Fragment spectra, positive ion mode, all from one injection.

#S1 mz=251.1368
84.081 / 8% "C5H10N+"
84.961 / 5%
86.097 / 5% "C5H12N+"
119.086 / 3% "C9H11+"
120.081 / 4% "C8H10N+"
137.046 / 9%
138.053 / 40% "C5H9NNaO2+"
154.048 / 6% "C5H9NNaO3+"
154.084 / 21% "C6H13NNaO2+"
158.928 / 6%
163.039 / 7%
176.938 / 4%
186.922 / 3%
204.933 / 7%
204.957 / 4%
206.983 / 3%
214.919 / 3%
222.943 / 5%
232.929 / 17%
233.154 / 4%
234.113 / 3%
251.137 / 100% "C11H20N2NaO3+ precursor"
Annotation: Tentative composition C11H20N2NaO3+. Likely class: Carboxylic acids and derivatives. Retention 1.9 min.
Structure candidates for C11H20N2O3 [M+Na]+, most likely first: Leucylproline, CC(C)CC(N)C(=O)N1CCCC1C(=O)O: 0.24 | H-Ile-Pro-OH, CCC(C)C(N)C(=O)N1CCCC1C(=O)O: 0.06 | not listed: 0.70

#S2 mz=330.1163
84.045 / 1% "C4H6NO+"
84.082 / 4% "C5H10N+"
86.097 / 3% "C5H12N+"
88.113 / 2% "C5H14N+"
98.096 / 1% "C6H12N+"
110.072 / 4%
116.071 / 7% "C5H10NO2+"
130.087 / 2% "C6H12NO2+"
148.038 / 2% "C6H7NNaO2+"
194.079 / 3% "C8H13NNaO3+"
201.111 / 2% "C8H18NaO4+"
226.069 / 28% "C8H13NNaO5+"
261.055 / 13%
268.202 / 2%
270.095 / 2% "C10H17NNaO6+"
279.064 / 4%
289.051 / 3%
299.258 / 1%
312.033 / 1%
312.109 / 3%
312.151 / 2%
330.116 / 100% "C12H21NNaO8+ precursor"
Annotation: Tentative composition C12H21NNaO8+. Retention 1.9 min.

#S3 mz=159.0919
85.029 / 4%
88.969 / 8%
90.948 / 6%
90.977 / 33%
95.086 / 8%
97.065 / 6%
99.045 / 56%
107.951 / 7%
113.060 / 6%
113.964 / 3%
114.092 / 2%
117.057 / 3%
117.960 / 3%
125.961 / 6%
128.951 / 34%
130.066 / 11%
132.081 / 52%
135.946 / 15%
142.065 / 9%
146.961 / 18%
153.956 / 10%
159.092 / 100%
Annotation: Ion formula C10H11N2+; adduct and structure open. Retention 1.9 min.

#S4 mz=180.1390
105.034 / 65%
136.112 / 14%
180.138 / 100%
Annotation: Tentative composition C11H18NO+. Retention 2.1 min.

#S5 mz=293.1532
84.045 / 8% "C4H6NO+"
84.082 / 18% "C5H10N+"
86.097 / 42% "C5H12N+"
95.086 / 7% "C7H11+"
112.087 / 23%
122.097 / 12% "C8H12N+"
123.056 / 9% "C6H7N2O+"
127.123 / 27% "C7H15N2+"
130.087 / 11% "C6H12NO2+"
132.103 / 7% "C6H14NO2+"
151.112 / 6% "C10H15O+"
155.118 / 100% "C8H15N2O+"
201.124 / 67% "C9H17N2O3+"
202.090 / 13% "C9H16NO2S+"
213.110 / 7%
229.155 / 57% "C11H21N2O3+"
247.148 / 9% "C11H23N2O2S+"
248.095 / 9% "C10H18NO4S+"
265.049 / 7%
275.107 / 8%
276.091 / 6%
293.152 / 87% "C12H25N2O4S+ precursor"
Annotation: Tentative composition C12H25N2O4S+. Retention 2.1 min.

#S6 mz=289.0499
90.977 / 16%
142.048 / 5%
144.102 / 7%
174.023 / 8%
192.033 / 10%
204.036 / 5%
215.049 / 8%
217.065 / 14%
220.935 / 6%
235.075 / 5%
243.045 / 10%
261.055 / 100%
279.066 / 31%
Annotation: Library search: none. Formula: undetermined. Precursor loses CO to 261.055, CH2O2 to 243.045. Retention 2.1 min.

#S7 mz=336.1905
84.081 / 2% "C5H10N+"
86.097 / 1% "C5H12N+"
99.045 / 2% "C5H7O2+"
114.092 / 1% "C6H12NO+"
116.071 / 2% "C5H10NO2+"
128.071 / 1% "C6H10NO2+"
130.086 / 1% "C6H12NO2+"
146.081 / 2% "C6H12NO3+"
150.058 / 1%
159.113 / 8% "C7H15N2O2+"
184.133 / 2% "C10H18NO2+"
187.108 / 2% "C8H15N2O3+"
202.144 / 15% "C10H20NO3+"
220.155 / 2% "C10H22NO4+"
241.192 / 2% "C13H25N2O2+"
263.173 / 2% "C13H24N2NaO2+"
290.184 / 1% "C14H25N3NaO2+"
291.168 / 22% "C14H24N2NaO3+"
318.191 / 7%
336.190 / 100% "C15H27N3NaO4+ precursor"
Annotation: Ion C15H27N3NaO4+, likely [M+Na]+ of C15H27N3O4; structure open. Another ion of the same compound would help confirm this. Retention 2.1 min.

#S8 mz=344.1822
84.081 / 8% "C5H10N+"
86.097 / 37% "C5H12N+"
110.072 / 16% "C5H8N3+"
116.071 / 100% "C5H10NO2+"
130.086 / 8% "C6H12NO2+"
156.077 / 8% "C6H10N3O2+"
183.113 / 7% "C9H15N2O2+"
196.061 / 5% "C9H10NO4+"
201.123 / 11% "C9H17N2O3+"
213.087 / 4% "C9H13N2O4+"
229.118 / 12% "C10H17N2O4+"
231.098 / 13% "C9H15N2O5+"
245.186 / 10% "C12H25N2O3+"
298.215 / 12%
344.185 / 6% "C15H26N3O6+ precursor"
Annotation: Tentatively Leu-Asp-Pro, CC(C)CC(N)C(=O)NC(CC(=O)O)C(=O)N1CCCC1C(=O)O or a related isomer (C15H25N3O6, [M+H]+). Retention 2.2 min.
Structure candidates for C15H25N3O6 [M+H]+, most likely first: Ile-Asp-Pro, CCC(C)C(N)C(=O)NC(CC(=O)O)C(=O)N1CCCC1C(=O)O: 0.18 | Leu-Asp-Pro, CC(C)CC(N)C(=O)NC(CC(=O)O)C(=O)N1CCCC1C(=O)O: 0.17 | not listed: 0.65

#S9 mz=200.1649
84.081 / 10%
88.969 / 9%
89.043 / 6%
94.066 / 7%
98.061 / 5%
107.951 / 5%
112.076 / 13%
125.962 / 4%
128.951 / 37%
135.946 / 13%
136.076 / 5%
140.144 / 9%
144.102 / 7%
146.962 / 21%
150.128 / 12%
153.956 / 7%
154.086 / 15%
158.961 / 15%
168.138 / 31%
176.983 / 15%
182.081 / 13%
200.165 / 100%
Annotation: Ion formula C11H22NO2+; adduct and structure open. A better scan would help confirm this. Retention 2.2 min.

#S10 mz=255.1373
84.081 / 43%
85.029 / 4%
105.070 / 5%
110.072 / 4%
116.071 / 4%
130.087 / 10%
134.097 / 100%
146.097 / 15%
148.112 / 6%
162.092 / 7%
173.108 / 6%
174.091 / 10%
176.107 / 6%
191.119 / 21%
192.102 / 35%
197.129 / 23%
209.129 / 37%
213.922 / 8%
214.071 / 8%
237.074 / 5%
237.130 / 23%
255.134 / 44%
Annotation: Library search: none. Formula: undetermined. Small ions: 148.112 C10H14N+, 146.097 C10H12N+, 134.097 C9H12N+, 84.081 C5H10N+. Retention 2.2 min.

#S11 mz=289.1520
84.045 / 3% "C4H6NO+"
84.081 / 44% "C5H10N+"
86.097 / 5% "C5H12N+"
90.977 / 35%
98.061 / 3% "C5H8NO+"
100.112 / 5% "C6H14N+"
110.072 / 2%
128.071 / 3% "C6H10NO2+"
130.087 / 33% "C6H12NO2+"
142.123 / 7% "C8H16NO+"
144.066 / 16% "C6H10NO3+"
144.102 / 13% "C7H14NO2+"
152.070 / 5% "C8H10NO2+"
160.133 / 5% "C8H18NO2+"
168.175 / 2% "C11H22N+"
175.119 / 2%
212.165 / 8% "C12H22NO2+"
220.935 / 12%
229.191 / 26%
271.109 / 2%
271.170 / 2%
289.153 / 100% "C14H22N2NaO3+ precursor"
Annotation: [M+Na]+ of C14H22N2O3; best candidate, uncertain: COc1cc(CCC(=O)NCCCCN)ccc1O. Another ion of the same compound would help confirm this. Retention 2.3 min.

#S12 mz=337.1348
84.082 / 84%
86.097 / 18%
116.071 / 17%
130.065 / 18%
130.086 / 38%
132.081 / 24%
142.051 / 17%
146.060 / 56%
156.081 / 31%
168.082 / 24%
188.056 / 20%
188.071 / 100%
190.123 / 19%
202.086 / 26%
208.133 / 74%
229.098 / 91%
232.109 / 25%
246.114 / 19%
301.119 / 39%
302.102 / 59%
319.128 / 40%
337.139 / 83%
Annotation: Reads as metal adduct ion. Retention 2.3 min.

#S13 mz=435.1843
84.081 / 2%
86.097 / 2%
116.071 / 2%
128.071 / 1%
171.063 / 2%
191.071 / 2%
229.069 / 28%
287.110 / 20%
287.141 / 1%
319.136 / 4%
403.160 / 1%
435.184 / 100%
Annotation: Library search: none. Formula: undetermined. Small ions: 116.071 C5H10NO2+, 86.097 C5H12N+, 84.081 C5H10N+. Retention 2.4 min.

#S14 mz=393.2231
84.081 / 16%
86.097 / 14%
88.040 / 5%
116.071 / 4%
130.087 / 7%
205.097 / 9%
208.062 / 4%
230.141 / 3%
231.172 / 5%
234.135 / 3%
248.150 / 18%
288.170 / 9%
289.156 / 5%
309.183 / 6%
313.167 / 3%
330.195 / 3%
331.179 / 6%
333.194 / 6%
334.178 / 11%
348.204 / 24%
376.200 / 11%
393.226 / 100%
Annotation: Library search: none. Formula candidates: C17H33N2O8+ (score 0.79, explains 76%). Assuming C17H33N2O8+: fragments: 348.204 C16H30NO7+, 309.183 C16H25N2O4+, 289.156 C16H21N2O3+, 248.150 C11H22NO5+, 234.135 C10H20NO5+, 231.172 C11H23N2O3+, 208.062 C10H10NO4+, 205.097 C11H13N2O2+, 130.087 C6H12NO2+, 116.071 C5H10NO2+, 88.040 C3H6NO2+, 86.097 C5H12N+, 84.081 C5H10N+. Precursor loses CH3NO to 348.204, C6H10O5 to 231.172. Retention 2.4 min.

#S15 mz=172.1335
84.082 / 6% "C5H10N+"
84.960 / 6%
89.941 / 7%
91.055 / 5% "C7H7+"
93.071 / 5% "C7H9+"
95.086 / 10% "C7H11+"
107.951 / 7%
109.102 / 36% "C8H13+"
111.117 / 5% "C8H15+"
114.128 / 40% "C7H16N+"
116.071 / 34% "C5H10NO2+"
119.086 / 9% "C9H11+"
125.961 / 5%
126.092 / 31% "C7H12NO+"
126.128 / 14% "C8H16N+"
130.967 / 15%
136.112 / 5% "C9H14N+"
137.096 / 10% "C9H13O+"
148.977 / 38%
154.087 / 16%
154.123 / 100% "C9H16NO+"
172.133 / 42% "C9H18NO2+ precursor"
Annotation: Ion C9H18NO2+, likely [M+H]+ of C9H17NO2; structure open. Retention 2.4 min.

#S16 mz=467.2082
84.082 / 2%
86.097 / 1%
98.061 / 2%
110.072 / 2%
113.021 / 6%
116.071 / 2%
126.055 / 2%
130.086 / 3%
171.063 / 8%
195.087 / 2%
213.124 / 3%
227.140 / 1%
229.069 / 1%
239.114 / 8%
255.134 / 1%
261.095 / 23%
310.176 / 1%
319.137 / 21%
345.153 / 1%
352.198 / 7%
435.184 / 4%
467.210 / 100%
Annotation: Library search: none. Formula: undetermined. Precursor loses CH4O to 435.184. Small ions: 116.071 C5H10NO2+, 98.061 C5H8NO+, 84.082 C5H10N+. Retention 2.5 min.

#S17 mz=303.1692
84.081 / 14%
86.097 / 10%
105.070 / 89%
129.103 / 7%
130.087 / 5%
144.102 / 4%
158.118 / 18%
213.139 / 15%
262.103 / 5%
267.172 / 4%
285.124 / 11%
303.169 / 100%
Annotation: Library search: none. Formula candidates: C17H23N2O3+ (score 0.10, explains 84%). Small ions: 130.087 C6H12NO2+, 105.070 C8H9+, 86.097 C5H12N+, 84.081 C5H10N+. Retention 2.5 min.

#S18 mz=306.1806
81.034 / 2% "C5H5O+"
83.050 / 6% "C5H7O+"
84.081 / 6% "C5H10N+"
86.097 / 8% "C5H12N+"
110.072 / 2% "C5H8N3+"
111.045 / 26% "C6H7O2+"
114.055 / 3% "C5H8NO2+"
116.071 / 4% "C5H10NO2+"
130.087 / 2% "C6H12NO2+"
162.055 / 2% "C9H8NO2+"
179.118 / 4% "C10H15N2O+"
196.145 / 3% "C10H18N3O+"
202.144 / 9% "C10H20NO3+"
209.053 / 2%
260.174 / 2% "C13H23N3NaO+"
261.158 / 15% "C13H22N2NaO2+"
262.191 / 12%
265.068 / 2%
271.144 / 1%
288.086 / 2%
288.182 / 5%
306.180 / 100% "C14H25N3NaO3+ precursor"
Annotation: Ion C14H25N3NaO3+, likely [M+Na]+ of C14H25N3O3; structure open. Another ion of the same compound would help confirm this. Retention 2.5 min.

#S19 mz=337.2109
84.081 / 79% "C5H10N+"
86.097 / 10% "C5H12N+"
129.103 / 4% "C6H13N2O+"
130.066 / 4% "C9H8N+"
130.087 / 34% "C6H12NO2+"
144.081 / 6% "C10H10N+"
146.060 / 12% "C9H8NO+"
156.080 / 8% "C11H10N+"
168.081 / 4% "C12H10N+"
188.056 / 4%
188.071 / 16%
190.123 / 21% "C12H16NO+"
202.087 / 5%
208.134 / 61% "C12H18NO2+"
229.098 / 24%
246.112 / 4%
271.108 / 5%
292.191 / 11% "C17H26NO3+"
301.118 / 9%
302.102 / 11%
319.128 / 12%
337.213 / 100% "C18H29N2O4+ precursor"
Annotation: Tentative composition C18H29N2O4+. Retention 2.5 min.

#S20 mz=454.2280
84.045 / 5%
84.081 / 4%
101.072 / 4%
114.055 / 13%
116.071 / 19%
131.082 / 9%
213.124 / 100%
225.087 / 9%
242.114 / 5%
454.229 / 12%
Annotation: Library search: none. Formula candidates: C20H32N5O7+ (score 0.10, explains 97%). Small ions: 131.082 C5H11N2O2+, 116.071 C5H10NO2+, 114.055 C5H8NO2+. Retention 2.6 min.

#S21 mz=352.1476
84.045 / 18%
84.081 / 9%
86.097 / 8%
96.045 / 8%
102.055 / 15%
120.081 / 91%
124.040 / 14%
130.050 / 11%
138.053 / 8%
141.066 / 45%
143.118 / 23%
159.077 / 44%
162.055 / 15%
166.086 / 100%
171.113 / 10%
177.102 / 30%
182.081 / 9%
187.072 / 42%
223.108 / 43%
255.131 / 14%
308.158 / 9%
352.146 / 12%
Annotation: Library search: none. Formula candidates: C14H23N3NaO6+ (score 0.10, explains 100%). Small ions: 159.077 C6H11N2O3+, 141.066 C6H9N2O2+, 130.050 C5H8NO3+, 120.081 C8H10N+, 102.055 C4H8NO2+, 96.045 C5H6NO+, 86.097 C5H12N+, 84.081 C5H10N+, 84.045 C4H6NO+. Retention 2.6 min.

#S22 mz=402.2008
84.046 / 3%
84.082 / 7% "C5H10N+"
86.097 / 8% "C5H12N+"
110.072 / 5% "C5H8N3+"
116.071 / 6% "C5H10NO2+"
130.087 / 2% "C6H12NO2+"
142.030 / 7%
156.077 / 2% "C6H10N3O2+"
180.103 / 8% "C10H14NO2+"
203.046 / 3% "C10H7N2O3+"
226.072 / 2% "C10H12NO5+"
227.075 / 3%
253.052 / 15%
261.081 / 22%
273.094 / 6%
283.063 / 4%
312.169 / 35% "C16H23N3NaO2+"
312.203 / 2%
320.124 / 3%
366.113 / 4%
384.188 / 4% "C19H27N3NaO4+"
402.201 / 100% "C19H29N3NaO5+ precursor"
Annotation: Tentative composition C19H29N3NaO5+. Another ion of the same compound would help confirm this. Retention 2.6 min.

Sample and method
Organism or sample type: Mus musculus
Instrument: Q Exactive
Preparation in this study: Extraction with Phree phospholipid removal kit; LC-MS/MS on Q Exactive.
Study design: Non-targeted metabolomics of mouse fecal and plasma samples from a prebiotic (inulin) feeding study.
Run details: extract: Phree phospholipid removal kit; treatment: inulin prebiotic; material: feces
Data set: Plasma and Fecal Samples
Tags: metabolomics, plasma
